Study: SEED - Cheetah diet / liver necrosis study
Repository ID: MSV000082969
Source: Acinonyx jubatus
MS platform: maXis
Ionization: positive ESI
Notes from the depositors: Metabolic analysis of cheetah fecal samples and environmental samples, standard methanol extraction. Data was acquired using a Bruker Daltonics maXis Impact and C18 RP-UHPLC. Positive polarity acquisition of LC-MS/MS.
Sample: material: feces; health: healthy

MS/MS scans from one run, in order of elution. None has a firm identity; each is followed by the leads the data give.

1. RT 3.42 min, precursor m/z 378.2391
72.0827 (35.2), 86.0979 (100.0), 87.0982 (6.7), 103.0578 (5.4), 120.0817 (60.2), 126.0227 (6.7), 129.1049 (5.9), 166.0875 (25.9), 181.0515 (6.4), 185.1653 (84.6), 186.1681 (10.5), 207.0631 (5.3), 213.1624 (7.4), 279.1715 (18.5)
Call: [M+H]+ of C20H31N3O4; a weak lead is Val-Ile-Phe, CCC(C)C(NC(=O)C(N)C(C)C)C(=O)NC(Cc1ccccc1)C(=O)O or something close to it. Likely class: Polypeptides.
Annotated peaks: 86.0979 = C5H12N+; 120.0817 = C8H10N+; 166.0875 = C9H12NO2+; 181.0515 = C9H9O4+ (C11H23N3 lost); 185.1653 = C10H21N2O+ (C10H11NO3 lost); 279.1715 = C15H23N2O3+ (C5H9NO lost)
Chance of each structure for C20H31N3O4 [M+H]+: Val-Leu-Phe, CC(C)CC(NC(=O)C(N)C(C)C)C(=O)NC(Cc1ccccc1)C(=O)O 19%; Val-Ile-Phe, CCC(C)C(NC(=O)C(N)C(C)C)C(=O)NC(Cc1ccccc1)C(=O)O 8%; something else 73%

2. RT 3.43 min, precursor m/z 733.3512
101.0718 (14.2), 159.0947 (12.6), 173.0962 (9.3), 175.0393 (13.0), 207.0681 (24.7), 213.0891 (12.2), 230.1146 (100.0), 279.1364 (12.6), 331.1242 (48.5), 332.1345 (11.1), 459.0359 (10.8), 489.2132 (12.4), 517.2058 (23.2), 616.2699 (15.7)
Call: Small ions: 101.0718 C4H9N2O+.

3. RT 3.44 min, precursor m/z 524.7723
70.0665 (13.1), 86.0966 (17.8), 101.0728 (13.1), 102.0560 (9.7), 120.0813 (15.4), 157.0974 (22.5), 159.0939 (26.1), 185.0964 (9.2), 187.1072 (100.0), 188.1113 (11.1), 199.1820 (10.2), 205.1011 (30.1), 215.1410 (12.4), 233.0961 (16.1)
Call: Small ions: 120.0813 C8H10N+, 102.0560 C4H8NO2+, 86.0966 C5H12N+, 70.0665 C4H8N+. Often a marker: 120.0813 (phenylalanine immonium), 86.0966 (leucine or isoleucine immonium); isomers are possible.

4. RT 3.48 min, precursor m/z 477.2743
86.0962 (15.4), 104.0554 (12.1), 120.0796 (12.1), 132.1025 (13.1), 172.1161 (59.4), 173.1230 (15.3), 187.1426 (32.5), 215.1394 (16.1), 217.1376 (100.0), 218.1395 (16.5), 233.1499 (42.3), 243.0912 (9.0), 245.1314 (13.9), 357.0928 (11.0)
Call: [M+H]+ of C21H40N4O6S; a weak lead is CCC(C)C(NC(=O)C(N)CCSC)C(=O)NC(C(=O)NC(CC(C)C)C(=O)O)C(C)O or something close to it.
Annotated peaks: 86.0962 = C5H12N+; 132.1025 = C6H14NO2+; 172.1161 = C9H18NS+; 215.1394 = C10H19N2O3+; 217.1376 = C10H21N2OS+; 233.1499 = C10H21N2O4+; 245.1314 = C14H17N2O2+

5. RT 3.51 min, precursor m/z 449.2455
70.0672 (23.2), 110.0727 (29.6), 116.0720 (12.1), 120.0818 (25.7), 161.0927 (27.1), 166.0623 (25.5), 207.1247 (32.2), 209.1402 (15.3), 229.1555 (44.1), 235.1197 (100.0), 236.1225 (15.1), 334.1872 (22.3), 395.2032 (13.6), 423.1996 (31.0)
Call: Likely magnesium adduct ion: MgC17H37N4O8+.

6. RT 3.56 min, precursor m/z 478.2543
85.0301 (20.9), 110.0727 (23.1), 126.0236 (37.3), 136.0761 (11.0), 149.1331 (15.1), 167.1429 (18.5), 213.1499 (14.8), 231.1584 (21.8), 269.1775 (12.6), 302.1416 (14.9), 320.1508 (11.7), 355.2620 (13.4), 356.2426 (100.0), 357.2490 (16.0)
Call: Ion formula probably C22H37N3NaO7+. This ion alone may not settle the call.

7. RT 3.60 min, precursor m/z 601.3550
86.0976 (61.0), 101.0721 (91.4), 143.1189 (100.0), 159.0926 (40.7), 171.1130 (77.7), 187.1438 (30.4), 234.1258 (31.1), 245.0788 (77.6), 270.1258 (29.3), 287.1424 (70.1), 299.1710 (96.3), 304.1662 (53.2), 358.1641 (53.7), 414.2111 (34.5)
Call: Small ions: 159.0926 C10H11N2+, 101.0721 C4H9N2O+, 86.0976 C5H12N+. Often a marker: 159.0926 (tryptophan immonium), 86.0976 (leucine or isoleucine immonium); isomers are possible.

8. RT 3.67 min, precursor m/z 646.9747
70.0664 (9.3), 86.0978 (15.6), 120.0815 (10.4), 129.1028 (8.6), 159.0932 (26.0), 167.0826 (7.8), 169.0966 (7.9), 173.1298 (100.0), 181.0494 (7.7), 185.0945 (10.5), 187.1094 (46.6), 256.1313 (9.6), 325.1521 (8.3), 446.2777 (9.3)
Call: Small ions: 120.0815 C8H10N+, 86.0978 C5H12N+, 70.0664 C4H8N+. Often a marker: 86.0978 (leucine or isoleucine immonium); isomers are possible.

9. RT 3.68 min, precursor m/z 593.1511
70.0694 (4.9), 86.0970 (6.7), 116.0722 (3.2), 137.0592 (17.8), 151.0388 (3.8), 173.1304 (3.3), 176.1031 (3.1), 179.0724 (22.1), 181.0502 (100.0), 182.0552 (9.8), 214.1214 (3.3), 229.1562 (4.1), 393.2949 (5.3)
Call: Ion formula probably C27H29O15+. This ion alone may not settle the call.
Annotated peaks: 179.0724 = C10H11O3+; 181.0502 = C9H9O4+

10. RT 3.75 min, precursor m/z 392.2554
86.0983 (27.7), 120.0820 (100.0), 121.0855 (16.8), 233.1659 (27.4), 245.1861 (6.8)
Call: [M+H]+ of C21H33N3O4; a weak lead is Phe-Leu-Leu, CC(C)CC(NC(=O)C(CC(C)C)NC(=O)C(N)Cc1ccccc1)C(=O)O or something close to it. Likely class: Polypeptides.
Annotated peaks: 120.0820 = C8H10N+; 233.1659 = C14H21N2O+ (C7H13NO3 lost); 245.1861 = C12H25N2O3+ (C9H9NO lost)
Chance of each structure for C21H33N3O4 [M+H]+: Phe-Leu-Leu, CC(C)CC(NC(=O)C(CC(C)C)NC(=O)C(N)Cc1ccccc1)C(=O)O 34%; Phe-Leu-Ile, CCC(C)C(NC(=O)C(CC(C)C)NC(=O)C(N)Cc1ccccc1)C(=O)O 14%; Phe-Ile-Leu, CCC(C)C(NC(=O)C(N)Cc1ccccc1)C(=O)NC(CC(C)C)C(=O)O 8%; Phe-Ile-Ile, CCC(C)C(NC(=O)C(NC(=O)C(N)Cc1ccccc1)C(C)CC)C(=O)O 5%; something else 39%

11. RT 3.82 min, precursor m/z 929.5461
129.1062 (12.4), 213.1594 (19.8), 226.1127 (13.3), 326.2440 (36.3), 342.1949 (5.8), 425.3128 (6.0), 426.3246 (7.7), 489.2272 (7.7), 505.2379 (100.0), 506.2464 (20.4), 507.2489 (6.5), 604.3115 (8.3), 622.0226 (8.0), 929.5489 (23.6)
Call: Ion formula probably C45H73N10O11+.
Annotated peaks: 226.1127 = C14H14N2O+•; 929.5489 = C45H73N10O11+ precursor

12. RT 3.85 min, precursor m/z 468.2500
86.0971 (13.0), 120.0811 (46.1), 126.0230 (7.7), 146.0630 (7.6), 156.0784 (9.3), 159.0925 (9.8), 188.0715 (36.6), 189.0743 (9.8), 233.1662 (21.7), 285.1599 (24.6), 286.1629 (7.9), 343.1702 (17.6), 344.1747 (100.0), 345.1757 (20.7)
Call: Ion formula probably C26H34N3O5+. May be an in-source fragment.
Annotated peaks: 86.0971 = C5H12N+; 120.0811 = C8H10N+; 156.0784 = C6H10N3O2+; 159.0925 = C10H11N2+; 188.0715 = C11H10NO2+; 233.1662 = C14H21N2O+; 285.1599 = C17H21N2O2+ (C9H13NO3 lost); 343.1702 = C24H23O2+ (C2H11N3O3 lost); 344.1747 = C19H24N2O4+•

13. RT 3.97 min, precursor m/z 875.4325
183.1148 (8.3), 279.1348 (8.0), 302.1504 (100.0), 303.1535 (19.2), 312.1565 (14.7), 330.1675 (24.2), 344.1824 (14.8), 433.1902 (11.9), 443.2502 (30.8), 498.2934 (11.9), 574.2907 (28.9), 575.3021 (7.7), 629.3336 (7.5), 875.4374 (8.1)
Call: Ion formula probably C41H63N8O11S+.

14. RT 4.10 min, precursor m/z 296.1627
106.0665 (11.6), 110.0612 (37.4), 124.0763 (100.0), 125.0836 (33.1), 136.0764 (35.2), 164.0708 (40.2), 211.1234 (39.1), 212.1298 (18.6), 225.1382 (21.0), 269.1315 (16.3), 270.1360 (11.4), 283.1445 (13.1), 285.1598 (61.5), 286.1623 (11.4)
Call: Small ions: 110.0612 C6H8NO+, 106.0665 C7H8N+.

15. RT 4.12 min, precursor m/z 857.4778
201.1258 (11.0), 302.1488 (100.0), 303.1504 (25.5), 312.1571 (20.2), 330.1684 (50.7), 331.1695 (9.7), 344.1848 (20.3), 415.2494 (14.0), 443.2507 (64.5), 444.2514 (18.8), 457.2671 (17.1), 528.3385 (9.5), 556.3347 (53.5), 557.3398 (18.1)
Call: Ion formula probably C42H65N8O11+.
Annotated peaks: 201.1258 = C9H17N2O3+

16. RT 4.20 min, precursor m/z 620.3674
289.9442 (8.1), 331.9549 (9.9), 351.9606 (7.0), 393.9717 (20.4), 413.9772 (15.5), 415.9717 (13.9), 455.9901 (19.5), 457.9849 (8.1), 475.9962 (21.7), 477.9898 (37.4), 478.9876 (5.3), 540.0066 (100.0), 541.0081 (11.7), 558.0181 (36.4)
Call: The ion is C31H50N5O8+. This scan alone may not settle the call. Some main peaks are unassigned, so the spectrum may be mixed.

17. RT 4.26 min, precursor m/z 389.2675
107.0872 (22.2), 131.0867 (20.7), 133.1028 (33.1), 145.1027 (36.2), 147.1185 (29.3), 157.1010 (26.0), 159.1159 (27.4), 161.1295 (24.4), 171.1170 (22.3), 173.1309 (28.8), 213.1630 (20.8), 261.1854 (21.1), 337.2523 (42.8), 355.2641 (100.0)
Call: The ion is C24H37O4+.

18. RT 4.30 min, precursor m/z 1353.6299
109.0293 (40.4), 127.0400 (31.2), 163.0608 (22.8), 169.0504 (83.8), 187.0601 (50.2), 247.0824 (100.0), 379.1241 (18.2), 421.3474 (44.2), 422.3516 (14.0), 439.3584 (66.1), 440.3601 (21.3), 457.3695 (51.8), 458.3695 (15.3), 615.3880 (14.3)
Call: Ion C63H101O31+, likely [M+H]+ of C63H100O31; structure open. Likely class: Organooxygen compounds.
Annotated peaks: 109.0293 = C6H5O2+; 127.0400 = C6H7O3+; 163.0608 = C6H11O5+; 169.0504 = C8H9O4+; 187.0601 = C8H11O5+; 247.0824 = C10H15O7+; 379.1241 = C15H23O11+; 421.3474 = C30H45O+; 439.3584 = C30H47O2+; 457.3695 = C30H49O3+
Chance of each structure for C63H100O31 [M+H]+: CC(=O)OCC1OC(OC2C(O)COC(OC3C(O)C(C)(C)CC4C5=CCC6C7(C)CCC(OC8OC(C(=O)O)C(O)C(O)C8OC8OC(CO)C(O)C(O)C8OC8OC(CO)C(O)C(O)C8O)C(C)(CO)C7CCC6(C)C5(C)CCC43C)C2O)C(O)C(O)C1OC(C)=O (in silico) 7%; CC(=O)OCC1OC(OC2C(O)COC(OC3C(O)C(C)(C)CC4C5=CCC6C7(C)CCC(OC8OC(C(=O)O)C(O)C(O)C8OC8OC(CO)C(O)C(O)C8OC8OC(CO)C(O)C(O)C8O)C(C)(CO)C7CCC6(C)C5(C)CCC43C)C2O)C(O)C(OC(C)=O)C1O (in silico) 5%; something else 88%

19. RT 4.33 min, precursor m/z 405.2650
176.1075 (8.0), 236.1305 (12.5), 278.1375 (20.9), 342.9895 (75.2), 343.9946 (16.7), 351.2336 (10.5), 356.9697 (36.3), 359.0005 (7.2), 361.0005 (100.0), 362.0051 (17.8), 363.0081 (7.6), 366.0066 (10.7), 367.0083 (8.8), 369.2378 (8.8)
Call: Ion formula probably C24H37O5+. This scan alone may not settle the call. Some main peaks are unassigned, so the spectrum may be mixed.

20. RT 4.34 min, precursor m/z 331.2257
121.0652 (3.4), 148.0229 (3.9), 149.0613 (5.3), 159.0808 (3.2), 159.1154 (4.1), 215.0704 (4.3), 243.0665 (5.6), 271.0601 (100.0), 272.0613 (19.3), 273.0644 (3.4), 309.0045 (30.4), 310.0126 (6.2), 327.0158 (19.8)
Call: Ion formula probably C21H31O3+. This scan alone may not settle the call. Some main peaks are unassigned, so the spectrum may be mixed.

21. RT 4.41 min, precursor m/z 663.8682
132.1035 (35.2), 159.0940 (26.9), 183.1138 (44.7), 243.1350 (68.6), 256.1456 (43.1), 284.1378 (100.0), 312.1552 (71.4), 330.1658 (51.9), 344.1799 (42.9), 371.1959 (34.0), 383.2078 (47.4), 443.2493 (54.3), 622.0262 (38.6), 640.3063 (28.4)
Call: Small ions: 132.1035 C6H14NO2+.

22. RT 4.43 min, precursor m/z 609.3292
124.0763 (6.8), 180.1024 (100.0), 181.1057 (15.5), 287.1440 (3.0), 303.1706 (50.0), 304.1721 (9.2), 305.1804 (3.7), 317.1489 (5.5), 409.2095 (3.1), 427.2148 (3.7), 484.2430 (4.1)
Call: Ion C33H45N4O7+, likely [M+H]+ of C33H44N4O7; structure open.
Annotated peaks: 124.0763 = C7H10NO+; 180.1024 = C10H14NO2+; 303.1706 = C17H23N2O3+
Chance of each structure for C33H44N4O7 [M+H]+: CCC1=C(C)C(Cc2[nH]c(Cc3[nH]c(CC4NC(=O)C(C)=C4CCO)c(C)c3CCC(=O)O)c(CCC(=O)O)c2C)NC1=O 30%; CC=C1C(=O)NC(Cc2[nH]c(Cc3[nH]c(=CC4NC(=O)C(C)C4CC)c(=CO)c3CCC(=O)O)c(CCC(=O)O)c2C)C1C 4%; CCC1C(=O)NC(Cc2[nH]c(Cc3[nH]c(C=C4NC(=O)C(C)C4CC)c(C)c3CCC(=O)O)c(CCC(=O)O)c2C)C1=CO 4%; something else 62%

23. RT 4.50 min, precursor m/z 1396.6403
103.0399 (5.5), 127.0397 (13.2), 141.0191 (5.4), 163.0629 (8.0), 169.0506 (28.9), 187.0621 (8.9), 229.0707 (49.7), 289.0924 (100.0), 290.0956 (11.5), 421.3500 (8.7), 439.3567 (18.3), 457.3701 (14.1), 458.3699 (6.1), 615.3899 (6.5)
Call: Small ions: 103.0399 C4H7O3+.

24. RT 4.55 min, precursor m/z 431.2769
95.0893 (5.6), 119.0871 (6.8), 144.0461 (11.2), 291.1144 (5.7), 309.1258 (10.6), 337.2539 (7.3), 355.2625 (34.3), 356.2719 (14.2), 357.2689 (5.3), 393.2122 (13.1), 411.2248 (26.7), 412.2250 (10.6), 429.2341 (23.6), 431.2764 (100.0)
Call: The ion is C24H40NaO5+.

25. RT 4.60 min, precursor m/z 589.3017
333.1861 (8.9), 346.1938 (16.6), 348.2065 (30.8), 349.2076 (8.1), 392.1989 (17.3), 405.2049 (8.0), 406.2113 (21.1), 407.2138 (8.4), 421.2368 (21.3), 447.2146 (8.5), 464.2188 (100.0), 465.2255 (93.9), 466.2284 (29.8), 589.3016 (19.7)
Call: Ion C33H41N4O6+, likely [M+H]+ of C33H40N4O6; structure open. Likely class: Tetrapyrroles and derivatives.
Annotated peaks: 333.1861 = C23H25O2+; 346.1938 = C22H24N3O+; 348.2065 = C19H28N2O4+•; 392.1989 = C23H26N3O3+ (C10H15NO3 lost); 405.2049 = C21H29N2O6+ (C12H12N2 lost); 406.2113 = C21H30N2O6+•; 464.2188 = C26H30N3O5+ (C7H11NO lost); 465.2255 = C26H31N3O5+•; 589.3016 = C33H41N4O6+ precursor
Chance of each structure for C33H40N4O6 [M+H]+: CC=C1C(=CC2=NC(=Cc3[nH]c(CC4NC(=O)C(CC)=C4C)c(C)c3CCC(=O)O)C(CCC(=O)O)=C2C)NC(=O)C1C (in silico) 13%; something else 87%

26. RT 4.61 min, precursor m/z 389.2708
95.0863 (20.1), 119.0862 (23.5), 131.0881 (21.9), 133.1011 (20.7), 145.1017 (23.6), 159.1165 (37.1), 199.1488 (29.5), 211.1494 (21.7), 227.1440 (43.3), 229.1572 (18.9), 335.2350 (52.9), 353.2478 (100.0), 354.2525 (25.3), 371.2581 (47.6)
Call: [M+H-H2O]+ of C24H38O5; best candidate, uncertain: 7-Ketodeoxycholic acid, CC(CCC(=O)O)C1CCC2C3C(=O)CC4CC(O)CCC4(C)C3CC(O)C12C.
Annotated peaks: 95.0863 = C7H11+; 119.0862 = C9H11+; 133.1011 = C10H13+; 145.1017 = C11H13+; 199.1488 = C15H19+ (C9H18O4 lost); 211.1494 = C16H19+ (C8H18O4 lost); 227.1440 = C16H19O+ (C8H18O3 lost); 353.2478 = C24H33O2+ (2 H2O lost); 371.2581 = C24H35O3+ (H2O lost)
Chance of each structure: 7-Ketodeoxycholic acid, CC(CCC(=O)O)C1CCC2C3C(=O)CC4CC(O)CCC4(C)C3CC(O)C12C as [M+H-H2O]+ 66%; CC(CCC(=O)O)C1CCC2C3=CCC4CC(O)CCC4(C)C3=CC(O)C21C as [M+H]+ 4%; something else 30%

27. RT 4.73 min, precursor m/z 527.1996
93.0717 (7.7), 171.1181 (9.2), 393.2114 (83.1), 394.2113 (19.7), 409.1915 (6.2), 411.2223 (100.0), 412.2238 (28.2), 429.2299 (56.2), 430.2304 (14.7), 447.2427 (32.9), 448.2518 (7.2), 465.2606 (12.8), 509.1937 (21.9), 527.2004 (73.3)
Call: Mass differences fit SO3 to 447.2427. Small ions: 171.1181 C13H15+.

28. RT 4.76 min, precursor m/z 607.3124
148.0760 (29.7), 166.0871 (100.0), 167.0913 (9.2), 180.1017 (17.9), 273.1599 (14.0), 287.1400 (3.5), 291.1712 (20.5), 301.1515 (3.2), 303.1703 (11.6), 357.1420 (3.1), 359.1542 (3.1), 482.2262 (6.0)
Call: Ion C33H43N4O7+, likely [M+H]+ of C33H42N4O7; structure open. Likely class: Tetrapyrroles and derivatives.
Annotated peaks: 148.0760 = C9H10NO+; 166.0871 = C9H12NO2+; 273.1599 = C16H21N2O2+; 291.1712 = C16H23N2O3+; 303.1703 = C17H23N2O3+

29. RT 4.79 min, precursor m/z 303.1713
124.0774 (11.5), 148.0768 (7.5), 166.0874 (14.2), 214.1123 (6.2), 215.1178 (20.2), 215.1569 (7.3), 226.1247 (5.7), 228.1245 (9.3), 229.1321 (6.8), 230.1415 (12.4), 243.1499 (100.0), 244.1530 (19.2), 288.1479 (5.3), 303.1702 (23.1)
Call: [M+H]+ of C17H22N2O3; a weak lead is CCC1=C(C)C(=O)NC1=Cc1[nH]c(C)c(CCC(=O)O)c1C or something close to it. Likely class: Tetrapyrroles and derivatives.
Annotated peaks: 124.0774 = C7H10NO+ (C10H13NO2 lost); 148.0768 = C9H10NO+ (C8H13NO2 lost); 166.0874 = C9H12NO2+ (C8H11NO lost); 215.1178 = C13H15N2O+ (C4H8O2 lost); 226.1247 = C15H16NO+ (C2H7NO2 lost); 230.1415 = C14H18N2O+•; 243.1499 = C15H19N2O+ (C2H4O2 lost); 303.1702 = C17H23N2O3+ precursor
Chance of each structure for C17H22N2O3 [M+H]+: CCC1=C(C)C(=O)NC1=Cc1[nH]c(C)c(CCC(=O)O)c1C 10%; CCC1=C(CC)C(=Cc2[nH]cc(CCC(=O)O)c2C)NC1=O 4%; CCC1=C(C)C(=O)NC1=Cc1cc(C)c(CCCC(=O)O)[nH]1 3%; something else 83%
